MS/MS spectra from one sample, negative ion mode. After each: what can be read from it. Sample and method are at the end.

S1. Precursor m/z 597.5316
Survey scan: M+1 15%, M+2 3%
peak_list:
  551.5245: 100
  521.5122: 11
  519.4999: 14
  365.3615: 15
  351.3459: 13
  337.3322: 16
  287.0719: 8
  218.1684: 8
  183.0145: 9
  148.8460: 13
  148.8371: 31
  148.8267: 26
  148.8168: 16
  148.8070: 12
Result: Composition C36H70NO5-; not identified further. The selected precursor is its M+1 isotope peak. RT = 12.0 min Energy setting: 30.

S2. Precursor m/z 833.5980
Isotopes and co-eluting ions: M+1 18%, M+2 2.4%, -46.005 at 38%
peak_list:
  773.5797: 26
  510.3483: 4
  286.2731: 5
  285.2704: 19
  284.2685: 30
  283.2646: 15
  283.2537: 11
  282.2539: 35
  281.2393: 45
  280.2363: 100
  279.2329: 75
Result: Tentative composition C44H86N2O10P-. Another ion of the same compound would help confirm this. RT = 12.0 min Energy setting: 30.
Peak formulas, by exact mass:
  m/z 279.2329 C18H31O2-
  m/z 283.2646 C18H35O2-
  m/z 773.5797 C42H82N2O8P- (C2H4O2 lost)

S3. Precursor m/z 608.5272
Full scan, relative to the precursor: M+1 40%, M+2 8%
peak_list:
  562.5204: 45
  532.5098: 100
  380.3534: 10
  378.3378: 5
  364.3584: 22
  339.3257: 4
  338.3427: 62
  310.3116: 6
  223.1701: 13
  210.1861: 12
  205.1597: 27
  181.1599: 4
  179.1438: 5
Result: Tentative composition C37H70NO5-. RT = 12.0 min Energy setting: 30.
Peak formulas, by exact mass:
  m/z 179.1438 C12H19O-
  m/z 181.1599 C12H21O-
  m/z 205.1597 C14H21O-
  m/z 210.1861 C13H24NO-
  m/z 223.1701 C14H23O2-
  m/z 310.3116 C20H40NO-
  m/z 338.3427 C22H44NO-
  m/z 339.3257 C22H43O2-
  m/z 364.3584 C24H46NO-
  m/z 378.3378 C24H44NO2-
  m/z 380.3534 C24H46NO2-
  m/z 532.5098 C35H66NO2- (C2H4O3 lost)
  m/z 562.5204 C36H68NO3- (CH2O2 lost)

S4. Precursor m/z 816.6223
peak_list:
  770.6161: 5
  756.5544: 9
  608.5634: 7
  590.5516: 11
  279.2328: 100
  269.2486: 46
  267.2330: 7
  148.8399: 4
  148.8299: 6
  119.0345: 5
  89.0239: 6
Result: Tentative composition C45H86NO11-. The spectrum may be mixed. RT = 11.9 min Energy setting: 30.
Peak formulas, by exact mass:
  m/z 89.0239 C3H5O3-
  m/z 119.0345 C4H7O4-
  m/z 267.2330 C17H31O2-
  m/z 269.2486 C17H33O2-
  m/z 279.2328 C18H31O2-
  m/z 590.5516 C38H72NO3-
  m/z 608.5634 C38H74NO4-
  m/z 770.6161 C44H84NO9- (CH2O2 lost)

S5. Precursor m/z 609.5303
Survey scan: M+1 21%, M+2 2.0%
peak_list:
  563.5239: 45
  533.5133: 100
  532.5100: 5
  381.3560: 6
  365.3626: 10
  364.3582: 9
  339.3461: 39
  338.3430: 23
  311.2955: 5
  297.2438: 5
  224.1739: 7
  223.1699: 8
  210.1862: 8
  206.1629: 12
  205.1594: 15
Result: Tentative composition C37H70NO5-. The selected precursor is its M+1 isotope peak. RT = 12.0 min Energy setting: 30.

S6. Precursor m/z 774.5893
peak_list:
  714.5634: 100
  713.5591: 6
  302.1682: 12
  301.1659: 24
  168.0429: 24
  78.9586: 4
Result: A weak lead: SM 36:2;O2, C41H81N2O6P, [M+HCOO]-. The selected precursor is its M+1 isotope peak. RT = 12.0 min Energy setting: 30.

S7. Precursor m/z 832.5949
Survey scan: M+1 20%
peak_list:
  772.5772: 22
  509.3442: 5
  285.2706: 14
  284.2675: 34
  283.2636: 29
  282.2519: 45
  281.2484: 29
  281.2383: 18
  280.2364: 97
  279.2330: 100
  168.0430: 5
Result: Tentative composition C45H85NO10P-. The selected precursor is its M+2 isotope peak. RT = 11.9 min Energy setting: 30.

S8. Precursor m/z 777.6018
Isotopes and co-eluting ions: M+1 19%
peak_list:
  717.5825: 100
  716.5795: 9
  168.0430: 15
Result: A weak lead: SM 36:1;O2, C41H83N2O6P, [M+HCOO]-. The selected precursor is its M+2 isotope peak. RT = 12.0 min Energy setting: 30.

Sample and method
Species: Helicoverpa armigera
Instrument: Thermo Fusion Tribrid Orbitrap
Sample metadata: time: early response (0.5-6 h); medium: artificial diet; method: negative mode; material: whole larvae; treatment: artificial diet with rCanPI-7 protease inhibitor; chromatography: Reversed phase; ACQUITY UPLC HSS T3 (100 x 2.1mm,1.8um)
Study: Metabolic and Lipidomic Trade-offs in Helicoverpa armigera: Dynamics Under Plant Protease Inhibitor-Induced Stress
